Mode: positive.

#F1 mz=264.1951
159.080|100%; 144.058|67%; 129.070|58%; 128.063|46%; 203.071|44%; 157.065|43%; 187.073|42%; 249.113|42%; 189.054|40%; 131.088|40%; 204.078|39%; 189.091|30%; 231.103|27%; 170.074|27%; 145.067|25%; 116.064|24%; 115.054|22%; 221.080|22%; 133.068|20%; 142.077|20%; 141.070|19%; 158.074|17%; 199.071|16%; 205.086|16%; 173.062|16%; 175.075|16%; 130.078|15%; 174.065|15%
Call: The ion is C16H26NO2+. This scan alone may not settle the call. Some main peaks are unassigned, so the spectrum may be mixed. Retention time: 2.7 min.

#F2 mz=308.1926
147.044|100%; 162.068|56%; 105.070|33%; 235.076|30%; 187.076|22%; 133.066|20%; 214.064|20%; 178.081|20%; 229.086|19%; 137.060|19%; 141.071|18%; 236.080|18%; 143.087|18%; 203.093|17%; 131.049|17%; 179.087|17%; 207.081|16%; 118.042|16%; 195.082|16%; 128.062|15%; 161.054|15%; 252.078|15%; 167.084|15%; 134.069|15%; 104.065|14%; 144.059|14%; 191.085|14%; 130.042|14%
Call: Fragments with one fitting formula: 105.070 C8H9+. Retention time: 4.8 min.

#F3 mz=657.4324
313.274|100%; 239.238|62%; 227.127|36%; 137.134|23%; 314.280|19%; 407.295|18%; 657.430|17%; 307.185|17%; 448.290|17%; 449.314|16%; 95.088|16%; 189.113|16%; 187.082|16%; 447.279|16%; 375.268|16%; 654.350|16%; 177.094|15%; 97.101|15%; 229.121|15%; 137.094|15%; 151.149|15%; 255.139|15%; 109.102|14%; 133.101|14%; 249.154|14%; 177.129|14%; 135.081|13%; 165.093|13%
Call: Fragments with one fitting formula: 151.149 C11H19+, 135.081 C9H11O+, 133.101 C10H13+, 109.102 C8H13+, 97.101 C7H13+. Retention time: 5.8 min.

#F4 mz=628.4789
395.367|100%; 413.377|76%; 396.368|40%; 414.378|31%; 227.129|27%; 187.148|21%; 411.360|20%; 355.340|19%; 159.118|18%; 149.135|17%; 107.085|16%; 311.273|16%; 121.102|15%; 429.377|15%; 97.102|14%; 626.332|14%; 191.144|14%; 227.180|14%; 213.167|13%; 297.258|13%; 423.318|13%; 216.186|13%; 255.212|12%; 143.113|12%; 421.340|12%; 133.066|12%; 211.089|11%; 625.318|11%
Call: Fragments with one fitting formula: 121.102 C9H13+, 107.085 C8H11+. Retention time: 6.8 min.

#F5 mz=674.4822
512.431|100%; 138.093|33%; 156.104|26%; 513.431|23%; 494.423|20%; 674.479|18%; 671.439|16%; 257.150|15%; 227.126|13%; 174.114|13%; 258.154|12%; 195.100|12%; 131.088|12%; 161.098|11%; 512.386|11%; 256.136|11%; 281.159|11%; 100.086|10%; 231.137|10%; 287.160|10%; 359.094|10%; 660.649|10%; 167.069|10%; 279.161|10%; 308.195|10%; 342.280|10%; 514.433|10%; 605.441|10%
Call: Mass differences fit C6H10O5 to 512.431. Tentatively the lipid HexCer 30:2;O4 (C36H67NO10, [M+H]+). Retention time: 7.3 min.

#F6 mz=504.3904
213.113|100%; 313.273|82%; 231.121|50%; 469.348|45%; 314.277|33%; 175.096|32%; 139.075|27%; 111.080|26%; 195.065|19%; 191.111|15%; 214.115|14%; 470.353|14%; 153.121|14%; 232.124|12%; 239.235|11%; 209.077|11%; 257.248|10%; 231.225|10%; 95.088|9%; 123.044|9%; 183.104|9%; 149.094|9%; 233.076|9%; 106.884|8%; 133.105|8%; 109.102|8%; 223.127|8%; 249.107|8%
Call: Tentative composition C27H54NO7+. (p = 0.73). Retention time: 7.6 min.

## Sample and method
Source: Homo sapiens
MS platform: maXis
Sample: extract: methanol 100%; clinical group: transplant recipients, chronic illness; time: clinic visit; material: face skin swab; side: Left; treatment: immunosuppressant therapy after organ transplant; method: reverse phase C18, ESI positive, maXis Impact HD
Study: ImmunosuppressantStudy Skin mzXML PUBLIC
